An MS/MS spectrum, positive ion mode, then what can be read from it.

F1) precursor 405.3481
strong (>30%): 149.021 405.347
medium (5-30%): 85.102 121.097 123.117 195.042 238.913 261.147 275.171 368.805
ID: Small ions: 123.117 C9H15+, 85.102 C6H13+. No confident formula. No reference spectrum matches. Eluted at 4.5 min.

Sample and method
Species: Mus musculus
This injection: material: Sciatic Nerve; health: diabetic; genotype: db/db diabetic; method: positive ion mode
Project: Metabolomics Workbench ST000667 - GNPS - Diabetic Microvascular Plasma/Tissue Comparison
Tags: Metabolomics Workbench, ST000667, MS analysis
